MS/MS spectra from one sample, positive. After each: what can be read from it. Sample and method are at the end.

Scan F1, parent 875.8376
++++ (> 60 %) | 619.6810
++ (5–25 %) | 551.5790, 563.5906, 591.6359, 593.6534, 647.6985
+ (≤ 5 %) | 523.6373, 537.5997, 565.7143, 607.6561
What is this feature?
Ion formula C57H111O5+; adduct and structure open. A better scan would help confirm this. RT = 73.7 min

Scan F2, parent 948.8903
++++ (> 60 %) | 95.0850 [C7H11+], 109.1008 [C8H13+]
+++ (25–60 %) | 97.1006 [C7H13+], 121.1009 [C9H13+], 123.1165 [C9H15+], 135.1165 [C10H15+], 650.6144, 676.6295
++ (5–25 %) | 93.0693 [C7H9+], 96.0883, 110.1041, 111.1164 [C8H15+], 137.1323 [C10H17+], 149.1322 [C11H17+], 151.1478 [C11H19+], 265.2517 [C18H33O+], 563.4985, 564.5042, 577.5178 [C37H69O4+], 578.5211, 649.6088, 664.6322
Annotation?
Likely formula C60H114O6 ([M+NH4]+, ion C60H118NO6+). RT = 73.6 min

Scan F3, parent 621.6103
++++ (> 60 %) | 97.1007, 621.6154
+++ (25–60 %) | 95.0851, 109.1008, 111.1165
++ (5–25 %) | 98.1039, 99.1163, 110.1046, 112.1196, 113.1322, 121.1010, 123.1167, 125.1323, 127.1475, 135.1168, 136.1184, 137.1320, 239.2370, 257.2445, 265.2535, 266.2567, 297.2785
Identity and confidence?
Fragments with one fitting formula: 137.1320 C10H17+, 135.1168 C10H15+, 127.1475 C9H19+, 125.1323 C9H17+, 123.1167 C9H15+, 121.1010 C9H13+, 113.1322 C8H17+, 111.1165 C8H15+, 109.1008 C8H13+, 99.1163 C7H15+, 97.1007 C7H13+, 95.0851 C7H11+. RT = 73.8 min

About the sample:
Organism: Homo sapiens
Instrument: LTQ Orbitrap Velos
Run details: treatment: MERS-CoV delta16 mutant infection; method: lipidomics, positive mode; material: Calu-3 2B4 cells; time: 3 hours
Data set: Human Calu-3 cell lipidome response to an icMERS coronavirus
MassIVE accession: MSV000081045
